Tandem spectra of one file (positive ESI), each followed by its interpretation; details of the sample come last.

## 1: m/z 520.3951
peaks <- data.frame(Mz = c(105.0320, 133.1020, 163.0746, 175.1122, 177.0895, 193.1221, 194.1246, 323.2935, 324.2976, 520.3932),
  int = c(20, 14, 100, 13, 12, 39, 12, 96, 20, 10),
  annotation = c("C7H5O+", "C10H13+", "C10H11O2+", "C12H15O+", "C11H13O2+", "C12H17O2+", NA, "C21H39O2+", NA, "precursor"))
ID: Best ion formula, uncertain: C31H54NO5+. This scan alone may not settle the call. Confidence 0.69. RT 9.4 min.

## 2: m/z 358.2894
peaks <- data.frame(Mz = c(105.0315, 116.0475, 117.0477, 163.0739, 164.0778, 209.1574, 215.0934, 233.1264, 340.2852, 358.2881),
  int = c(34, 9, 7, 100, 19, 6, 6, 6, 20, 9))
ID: Best ion formula, uncertain: C18H41NNaO4+. Another ion of the same compound would help confirm this. RT 5.0 min.

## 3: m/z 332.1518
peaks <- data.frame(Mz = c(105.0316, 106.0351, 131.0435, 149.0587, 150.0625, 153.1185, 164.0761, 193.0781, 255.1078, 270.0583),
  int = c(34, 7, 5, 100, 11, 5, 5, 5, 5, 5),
  annotation = c("C7H5O+", NA, NA, "C9H9O2+", NA, NA, NA, NA, NA, NA))
ID: Tentatively Diethylene glycol dibenzoate, O=C(OCCOCCOC(=O)c1ccccc1)c1ccccc1 (C18H18O5, [M+NH4]+). This scan alone may not settle the call. Confidence 0.60. RT 2.3 min.
Chance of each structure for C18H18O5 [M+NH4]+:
- 60% Diethylene glycol dibenzoate, O=C(OCCOCCOC(=O)c1ccccc1)c1ccccc1
- 40% other

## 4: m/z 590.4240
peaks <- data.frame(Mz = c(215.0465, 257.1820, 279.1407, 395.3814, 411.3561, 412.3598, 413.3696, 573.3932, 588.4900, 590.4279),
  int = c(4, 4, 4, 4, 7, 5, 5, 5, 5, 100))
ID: Best ion formula, uncertain: C31H60NO9+. This spectrum alone may not be enough to confirm it. RT 7.3 min.

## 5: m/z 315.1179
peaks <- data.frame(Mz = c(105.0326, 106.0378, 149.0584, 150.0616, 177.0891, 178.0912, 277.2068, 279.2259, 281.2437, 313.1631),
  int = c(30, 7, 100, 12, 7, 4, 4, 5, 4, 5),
  annotation = c("C7H5O+ benzoyl", NA, "C9H9O2+", NA, "C11H13O2+", NA, NA, NA, NA, NA))
ID: Likely Diethylene glycol dibenzoate, O=C(OCCOCCOC(=O)c1ccccc1)c1ccccc1 (C18H18O5, [M+H]+). Likely class: Benzene and substituted derivatives. Confidence 0.82. RT 5.3 min.
Chance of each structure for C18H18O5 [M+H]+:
- 82% Diethylene glycol dibenzoate, O=C(OCCOCCOC(=O)c1ccccc1)c1ccccc1
- 18% other

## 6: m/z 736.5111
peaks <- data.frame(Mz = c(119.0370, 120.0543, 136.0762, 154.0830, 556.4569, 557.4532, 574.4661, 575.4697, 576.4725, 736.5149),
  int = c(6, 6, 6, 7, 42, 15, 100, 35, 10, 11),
  annotation = c(NA, NA, "C8H10NO+", "C6H13NNaO2+", "C30H63NNaO6+", NA, "C32H64NO7+", NA, NA, "precursor"))
ID: Best ion formula, uncertain: C36H75NNaO12+. Another ion of the same compound would help confirm this. Confidence 0.66. RT 7.5 min.

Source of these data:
Sample origin: Homo sapiens
Mass spectrometer: maXis
Material: skin swab
Project: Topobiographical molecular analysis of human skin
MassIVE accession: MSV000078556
